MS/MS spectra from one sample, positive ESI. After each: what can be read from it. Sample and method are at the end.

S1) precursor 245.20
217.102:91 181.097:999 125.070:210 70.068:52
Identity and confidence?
Likely inorganic or metal-containing ion. This scan alone may not settle the call. It comes off at 181 s.

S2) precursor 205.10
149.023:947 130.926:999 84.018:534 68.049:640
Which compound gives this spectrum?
Likely inorganic or metal-containing ion. This scan alone may not settle the call. It comes off at 183 s.

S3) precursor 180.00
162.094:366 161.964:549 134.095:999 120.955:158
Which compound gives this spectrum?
Likely inorganic or metal-containing ion. This scan alone may not settle the call. It comes off at 183 s.

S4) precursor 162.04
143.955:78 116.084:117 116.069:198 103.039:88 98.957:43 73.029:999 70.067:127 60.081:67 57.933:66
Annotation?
Low-mass fragments fit 103.039 C4H7O3+, 73.029 C3H5O2+. It comes off at 182 s.

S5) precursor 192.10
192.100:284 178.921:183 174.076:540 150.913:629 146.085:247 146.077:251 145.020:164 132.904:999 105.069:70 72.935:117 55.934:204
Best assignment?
Likely inorganic or metal-containing ion. This scan alone may not settle the call. It comes off at 182 s.

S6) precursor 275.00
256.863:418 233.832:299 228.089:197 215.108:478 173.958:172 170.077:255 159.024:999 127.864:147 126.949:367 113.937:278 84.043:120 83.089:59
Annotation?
Likely inorganic or metal-containing ion. This scan alone may not settle the call. It comes off at 181 s.

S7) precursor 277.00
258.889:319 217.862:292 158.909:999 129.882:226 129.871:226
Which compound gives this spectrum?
Likely inorganic or metal-containing ion. This scan alone may not settle the call. It comes off at 183 s.

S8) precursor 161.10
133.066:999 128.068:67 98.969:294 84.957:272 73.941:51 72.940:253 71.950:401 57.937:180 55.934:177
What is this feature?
Likely inorganic or metal-containing ion. This scan alone may not settle the call. It comes off at 183 s.

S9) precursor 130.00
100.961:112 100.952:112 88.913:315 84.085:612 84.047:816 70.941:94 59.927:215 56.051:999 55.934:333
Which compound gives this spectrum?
Likely inorganic or metal-containing ion. This scan alone may not settle the call. It comes off at 183 s.

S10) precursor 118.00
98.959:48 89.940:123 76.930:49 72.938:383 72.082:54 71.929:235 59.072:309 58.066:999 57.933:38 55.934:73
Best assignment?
Likely inorganic or metal-containing ion. It comes off at 183 s.

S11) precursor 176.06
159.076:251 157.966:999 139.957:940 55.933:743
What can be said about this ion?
Likely inorganic or metal-containing ion. This scan alone may not settle the call. It comes off at 182 s.

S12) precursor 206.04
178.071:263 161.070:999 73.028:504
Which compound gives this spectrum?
Likely inorganic or metal-containing ion. This scan alone may not settle the call. It comes off at 182 s.

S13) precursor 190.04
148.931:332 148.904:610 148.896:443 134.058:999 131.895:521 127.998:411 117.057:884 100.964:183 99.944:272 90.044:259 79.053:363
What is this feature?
Likely inorganic or metal-containing ion. This scan alone may not settle the call. It comes off at 182 s.

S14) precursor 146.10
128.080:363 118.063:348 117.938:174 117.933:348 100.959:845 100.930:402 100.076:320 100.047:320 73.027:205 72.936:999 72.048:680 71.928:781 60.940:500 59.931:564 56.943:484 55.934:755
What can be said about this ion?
Likely inorganic or metal-containing ion. It comes off at 182 s.

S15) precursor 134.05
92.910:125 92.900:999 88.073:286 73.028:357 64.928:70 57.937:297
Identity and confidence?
Likely inorganic or metal-containing ion. This scan alone may not settle the call. It comes off at 182 s.

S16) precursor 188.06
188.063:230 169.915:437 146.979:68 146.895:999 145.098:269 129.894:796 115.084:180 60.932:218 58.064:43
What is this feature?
Likely inorganic or metal-containing ion. This scan alone may not settle the call. It comes off at 182 s.

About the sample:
Sample origin: Mus musculus
MS platform: ABI Sciex 5600 TripleTOF
Study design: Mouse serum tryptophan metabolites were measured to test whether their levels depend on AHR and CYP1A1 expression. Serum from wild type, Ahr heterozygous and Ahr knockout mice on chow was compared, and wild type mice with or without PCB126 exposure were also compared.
Sample metadata: material: serum; treatment: none (chow diet); genotype: Ahr heterozygous (Ahr+/-); chromatography: Reversed phase; ACQUITY UPLC BEH C18 (100 x 2.1mm,1.7um)
Data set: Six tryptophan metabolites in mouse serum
